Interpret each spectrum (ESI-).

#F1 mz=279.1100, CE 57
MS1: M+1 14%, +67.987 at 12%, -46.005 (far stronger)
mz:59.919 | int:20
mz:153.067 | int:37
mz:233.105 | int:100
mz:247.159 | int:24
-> Composition C12H15N4O4-; not identified further. This scan alone may not settle the call. RT = 126 s.
Assigned peaks: 153.067 C7H9N2O2-; 233.105 C11H13N4O2-

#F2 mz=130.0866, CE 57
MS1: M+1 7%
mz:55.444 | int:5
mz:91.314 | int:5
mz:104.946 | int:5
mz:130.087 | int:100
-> Best ion formula, uncertain: C6H12NO2-. This scan alone may not settle the call. RT = 129 s

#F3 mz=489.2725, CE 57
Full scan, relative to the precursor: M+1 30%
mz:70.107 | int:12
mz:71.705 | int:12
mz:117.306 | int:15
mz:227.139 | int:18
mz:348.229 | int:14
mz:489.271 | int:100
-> Best ion formula, uncertain: C25H37N4O6-. This scan alone may not settle the call. RT = 129 s

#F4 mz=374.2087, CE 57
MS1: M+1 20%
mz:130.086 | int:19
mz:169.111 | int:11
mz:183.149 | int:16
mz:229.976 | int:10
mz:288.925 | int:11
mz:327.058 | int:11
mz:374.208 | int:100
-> Best ion formula, uncertain: C20H28N3O4-. RT = 117 s.
Assigned peaks: 130.086 C6H12NO2-; 183.149 C10H19N2O-; 374.208 C20H28N3O4- precursor
Structure candidates for C20H29N3O4 [M-H]-, most likely first: Phe-Pro-Ile, CCC(C)C(NC(=O)C1CCCN1C(=O)C(N)Cc1ccccc1)C(=O)O (0.46); something else (0.54)

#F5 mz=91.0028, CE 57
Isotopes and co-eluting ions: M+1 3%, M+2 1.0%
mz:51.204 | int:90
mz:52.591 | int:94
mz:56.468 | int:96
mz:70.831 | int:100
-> Reads as inorganic or metal-containing ion. This scan alone may not settle the call. RT = 123 s

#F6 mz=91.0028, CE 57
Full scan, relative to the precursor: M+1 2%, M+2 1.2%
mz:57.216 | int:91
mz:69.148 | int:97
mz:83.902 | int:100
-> Reads as inorganic or metal-containing ion. This scan alone may not settle the call. RT = 128 s

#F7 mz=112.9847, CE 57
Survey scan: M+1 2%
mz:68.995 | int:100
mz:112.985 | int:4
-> [M-H]- of C2HF3O2; best candidate, uncertain: Trifluoroacetic acid, O=C(O)C(F)(F)F. RT = 121 s.
Assigned peaks: 68.995 CF3-; 112.985 C2F3O2- precursor
Structure candidates for C2HF3O2 [M-H]-, most likely first: Trifluoroacetic acid, O=C(O)C(F)(F)F (0.60); something else (0.40)

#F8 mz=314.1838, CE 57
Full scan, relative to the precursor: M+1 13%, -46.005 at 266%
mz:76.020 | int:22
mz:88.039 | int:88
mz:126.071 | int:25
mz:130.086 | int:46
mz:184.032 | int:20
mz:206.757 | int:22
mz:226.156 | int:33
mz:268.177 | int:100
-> Best ion formula, uncertain: C13H24N5O4-. Another ion of the same compound would help confirm this. RT = 128 s.
Assigned peaks: 88.039 C3H6NO2-; 130.086 C6H12NO2-; 226.156 C11H20N3O2-; 268.177 C12H22N5O2-

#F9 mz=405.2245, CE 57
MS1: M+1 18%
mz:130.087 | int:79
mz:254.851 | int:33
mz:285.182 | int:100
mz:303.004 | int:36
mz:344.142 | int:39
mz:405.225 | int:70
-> Ion C18H33N2O8-, likely [M-H]- of C18H34N2O8; structure open. This scan alone may not settle the call. RT = 126 s.
Assigned peaks: 130.087 C6H12NO2-; 285.182 C14H25N2O4-; 405.225 C18H33N2O8- precursor

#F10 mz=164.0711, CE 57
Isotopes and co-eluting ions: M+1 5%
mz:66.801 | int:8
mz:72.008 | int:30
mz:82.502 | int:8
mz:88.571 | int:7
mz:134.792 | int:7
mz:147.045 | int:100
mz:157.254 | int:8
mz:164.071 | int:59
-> Best structure, with high confidence: Phenylalanine, NC(Cc1ccccc1)C(=O)O (C9H11NO2, [M-H]-). RT = 129 s.
Assigned peaks: 72.008 C2H2NO2-; 147.045 C9H7O2-; 164.071 C9H10NO2- precursor
Structure candidates for C9H11NO2 [M-H]-, most likely first: Phenylalanine, NC(Cc1ccccc1)C(=O)O (0.97); something else (0.03)

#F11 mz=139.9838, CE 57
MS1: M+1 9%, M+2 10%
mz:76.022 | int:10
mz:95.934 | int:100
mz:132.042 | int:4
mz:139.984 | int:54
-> Best ion formula, uncertain: C2H6NO2S2-. RT = 128 s.
Assigned peaks: 76.022 C2H6NS-; 139.984 C2H6NO2S2- precursor
Structure candidates for C2H7NO2S2 [M-H]-, most likely first: Thiotaurine, NCCS(=O)(O)=S (0.48); something else (0.52)

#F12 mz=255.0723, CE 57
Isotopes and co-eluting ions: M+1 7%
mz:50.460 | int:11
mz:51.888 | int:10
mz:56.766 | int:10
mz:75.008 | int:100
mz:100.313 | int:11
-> Composition C8H15O9-; not identified further. This scan alone may not settle the call. RT = 119 s.
Assigned peaks: 75.008 C2H3O3-
Structure candidates, most likely first: Gluconic acid, O=C(O)C(O)C(O)C(O)C(O)CO as [M+CH3COO]- (0.29); 2,3,4,5,6,7,8-heptahydroxyoctanoic acid, O=C(O)C(O)C(O)C(O)C(O)C(O)C(O)CO as [M-H]- (0.07); something else (0.64)

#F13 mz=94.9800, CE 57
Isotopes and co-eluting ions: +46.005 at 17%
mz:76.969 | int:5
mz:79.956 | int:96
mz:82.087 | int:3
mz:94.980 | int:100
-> Likely Methanesulfonic acid, CS(=O)(=O)O (CH4O3S, [M-H]-). This scan alone may not settle the call. RT = 119 s.
Assigned peaks: 76.969 CHO2S-; 94.980 CH3O3S- precursor
Structure candidates for CH4O3S [M-H]-, most likely first: Methanesulfonic acid, CS(=O)(=O)O (0.75); something else (0.25)

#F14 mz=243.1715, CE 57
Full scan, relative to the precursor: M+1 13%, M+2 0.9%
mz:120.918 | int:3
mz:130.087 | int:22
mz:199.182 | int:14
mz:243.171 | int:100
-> Ion C12H23N2O3-, likely [M-H]- of C12H24N2O3; structure open. Likely class: Carboxylic acids and derivatives. RT = 123 s.
Assigned peaks: 130.087 C6H12NO2-; 199.182 C11H23N2O-; 243.171 C12H23N2O3- precursor
Structure candidates for C12H24N2O3 [M-H]-, most likely first: H-Leu-Ile-OH, CCC(C)C(NC(=O)C(N)CC(C)C)C(=O)O (0.28); Leucylleucine, CC(C)CC(N)C(=O)NC(CC(C)C)C(=O)O (0.08); H-Ile-Leu-OH, CCC(C)C(N)C(=O)NC(CC(C)C)C(=O)O (0.04); something else (0.60)

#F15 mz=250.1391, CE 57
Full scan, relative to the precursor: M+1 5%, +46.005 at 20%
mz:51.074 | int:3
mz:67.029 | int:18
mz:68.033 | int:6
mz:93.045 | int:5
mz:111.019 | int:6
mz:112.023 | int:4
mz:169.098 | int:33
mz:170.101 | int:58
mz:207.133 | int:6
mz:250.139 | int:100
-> Composition C12H17N4O2-; not identified further. What was isolated is the M+1 isotope of that ion. RT = 119 s

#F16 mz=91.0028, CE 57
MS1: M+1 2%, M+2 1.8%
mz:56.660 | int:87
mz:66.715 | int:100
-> Reads as inorganic or metal-containing ion. This scan alone may not settle the call. RT = 119 s

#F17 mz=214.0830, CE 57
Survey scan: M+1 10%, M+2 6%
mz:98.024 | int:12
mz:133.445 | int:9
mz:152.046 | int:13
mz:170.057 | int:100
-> Ion C8H12N3O4-, likely [M-H]- of C8H13N3O4; structure open. RT = 122 s.
Assigned peaks: 98.024 C4H4NO2-; 152.046 C6H6N3O2-; 170.057 C6H8N3O3-
Structure candidates for C8H13N3O4 [M-H]-, most likely first: CC(O)C1NC(=O)C(CC(N)=O)NC1=O (in silico) (0.06); CC(O)C1NC(=O)CNC(=O)CNC1=O (in silico) (0.04); something else (0.90)

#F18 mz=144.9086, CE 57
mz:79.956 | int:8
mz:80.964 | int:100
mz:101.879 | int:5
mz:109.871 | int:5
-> Reads as inorganic or metal-containing ion. RT = 124 s

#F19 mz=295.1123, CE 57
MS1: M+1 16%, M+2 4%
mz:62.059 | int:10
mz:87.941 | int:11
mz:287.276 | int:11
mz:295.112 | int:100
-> Best ion formula, uncertain: C14H19N2O3S-. This scan alone may not settle the call. RT = 129 s

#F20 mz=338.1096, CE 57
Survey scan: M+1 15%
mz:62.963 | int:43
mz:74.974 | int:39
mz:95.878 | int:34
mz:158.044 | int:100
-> Best ion formula, uncertain: C12H20NO10-. This scan alone may not settle the call. Much of the strong signal is not assigned to this ion. RT = 120 s

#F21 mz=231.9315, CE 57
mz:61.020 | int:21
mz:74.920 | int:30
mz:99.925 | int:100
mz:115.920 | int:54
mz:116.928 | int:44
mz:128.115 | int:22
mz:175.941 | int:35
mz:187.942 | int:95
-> Reads as inorganic or metal-containing ion. RT = 124 s

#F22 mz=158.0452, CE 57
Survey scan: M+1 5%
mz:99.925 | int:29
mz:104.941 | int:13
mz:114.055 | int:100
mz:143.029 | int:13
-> Ion C6H8NO4-, likely [M-H]- of C6H9NO4; structure open. RT = 118 s.
Assigned peaks: 114.055 C5H8NO2-

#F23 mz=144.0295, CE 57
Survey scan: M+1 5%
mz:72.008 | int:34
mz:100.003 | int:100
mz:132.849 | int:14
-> Ion C5H6NO4-, likely [M-H]- of C5H7NO4; structure open. RT = 126 s.
Assigned peaks: 72.008 C2H2NO2-; 100.003 C3H2NO3-

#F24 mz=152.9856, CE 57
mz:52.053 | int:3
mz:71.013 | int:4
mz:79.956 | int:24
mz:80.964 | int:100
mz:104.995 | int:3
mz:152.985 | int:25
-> [M-H]- of C3H6O5S; best candidate, uncertain: 3-Sulfopropanoic acid, O=C(O)CCS(=O)(=O)O. RT = 117 s.
Assigned peaks: 80.964 HO3S-; 152.985 C3H5O5S- precursor
Structure candidates for C3H6O5S [M-H]-, most likely first: 3-Sulfopropanoic acid, O=C(O)CCS(=O)(=O)O (0.58); 3-hydroxy-2-oxopropane-1-sulfonic acid, O=C(CO)CS(=O)(=O)O (0.05); something else (0.37)

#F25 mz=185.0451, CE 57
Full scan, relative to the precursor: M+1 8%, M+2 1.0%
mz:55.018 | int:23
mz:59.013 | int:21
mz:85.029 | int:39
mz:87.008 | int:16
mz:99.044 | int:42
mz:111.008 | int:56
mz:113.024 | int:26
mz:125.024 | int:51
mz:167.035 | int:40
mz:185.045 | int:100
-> Best ion formula, uncertain: C8H9O5-. The call may need more than this one scan. RT = 122 s.
Assigned peaks: 55.018 C3H3O-; 59.013 C2H3O2-; 85.029 C4H5O2-; 87.008 C3H3O3-; 99.044 C5H7O2-; 111.008 C5H3O3-; 113.024 C5H5O3-; 125.024 C6H5O3-; 167.035 C8H7O4-; 185.045 C8H9O5- precursor

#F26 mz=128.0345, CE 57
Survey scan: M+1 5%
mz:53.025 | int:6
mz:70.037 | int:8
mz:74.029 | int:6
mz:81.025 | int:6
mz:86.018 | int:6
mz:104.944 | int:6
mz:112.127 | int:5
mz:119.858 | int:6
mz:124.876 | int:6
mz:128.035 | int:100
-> Best ion formula, uncertain: C5H6NO3-. RT = 125 s

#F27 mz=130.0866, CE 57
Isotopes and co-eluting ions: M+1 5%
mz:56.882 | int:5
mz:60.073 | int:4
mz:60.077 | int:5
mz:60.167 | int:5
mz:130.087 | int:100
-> Best ion formula, uncertain: C6H12NO2-. This scan alone may not settle the call. RT = 125 s

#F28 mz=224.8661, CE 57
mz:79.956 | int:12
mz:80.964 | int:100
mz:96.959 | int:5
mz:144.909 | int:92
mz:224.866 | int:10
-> Reads as inorganic or metal-containing ion. RT = 123 s

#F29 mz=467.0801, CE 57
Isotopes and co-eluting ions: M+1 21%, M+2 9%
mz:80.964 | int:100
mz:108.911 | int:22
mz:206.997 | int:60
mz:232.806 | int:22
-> Reads as inorganic or metal-containing ion. RT = 125 s

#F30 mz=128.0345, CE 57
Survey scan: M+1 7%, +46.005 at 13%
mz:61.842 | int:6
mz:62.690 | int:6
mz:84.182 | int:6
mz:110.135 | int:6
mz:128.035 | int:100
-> Composition C5H6NO3-; not identified further. This scan alone may not settle the call. RT = 121 s

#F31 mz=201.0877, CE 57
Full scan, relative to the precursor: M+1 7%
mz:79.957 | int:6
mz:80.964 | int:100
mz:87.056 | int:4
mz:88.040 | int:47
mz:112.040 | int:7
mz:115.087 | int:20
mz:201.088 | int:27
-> Composition C8H13N2O4-; not identified further. RT = 117 s

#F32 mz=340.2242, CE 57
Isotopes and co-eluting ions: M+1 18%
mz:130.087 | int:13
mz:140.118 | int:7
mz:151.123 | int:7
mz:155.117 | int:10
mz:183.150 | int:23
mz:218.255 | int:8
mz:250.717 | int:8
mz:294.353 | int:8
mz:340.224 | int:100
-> [M-H]- of C17H31N3O4; a weak lead is diprotin A, CCC(C)C(N)C(=O)N1CCCC1C(=O)NC(C(=O)O)C(C)CC or something close to it. RT = 125 s.
Assigned peaks: 130.087 C6H12NO2-; 140.118 C7H14N3-; 151.123 C9H15N2-; 155.117 C8H15N2O-; 183.150 C10H19N2O-; 340.224 C17H30N3O4- precursor
Structure candidates for C17H31N3O4 [M-H]-, most likely first: diprotin A, CCC(C)C(N)C(=O)N1CCCC1C(=O)NC(C(=O)O)C(C)CC (0.57); CCC(C)C(N)C(=O)N1CCCC1C(=O)NC(C(=O)O)C(C)(C)C (0.10); Leu-Pro-Ile, CCC(C)C(NC(=O)C1CCCN1C(=O)C(N)CC(C)C)C(=O)O (0.06); Ile-Pro-Leu, CCC(C)C(N)C(=O)N1CCCC1C(=O)NC(CC(C)C)C(=O)O (0.05); something else (0.22)

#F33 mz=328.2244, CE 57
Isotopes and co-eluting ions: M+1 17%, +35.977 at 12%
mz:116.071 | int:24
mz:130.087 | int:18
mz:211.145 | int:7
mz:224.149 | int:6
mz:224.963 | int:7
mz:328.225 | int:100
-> Ion C16H30N3O4-, likely [M-H]- of C16H31N3O4; structure open. This scan alone may not settle the call. RT = 124 s.
Assigned peaks: 116.071 C5H10NO2-; 130.087 C6H12NO2-; 211.145 C11H19N2O2-; 328.225 C16H30N3O4- precursor

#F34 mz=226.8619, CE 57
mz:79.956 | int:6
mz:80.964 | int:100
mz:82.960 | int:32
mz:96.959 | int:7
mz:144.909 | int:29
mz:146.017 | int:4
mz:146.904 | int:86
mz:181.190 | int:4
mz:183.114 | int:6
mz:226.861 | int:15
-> Reads as inorganic or metal-containing ion. The spectrum may be mixed. RT = 124 s

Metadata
Mass spectrometer: Thermo Q Exactive HF hybrid Orbitrap
Sample metadata: run type: medium control; treatment: Amisulpride; dose: 20 µM; material: bacterial growth medium; medium: Brain Heart Infusion; sample source: bacterial growth media
Dataset: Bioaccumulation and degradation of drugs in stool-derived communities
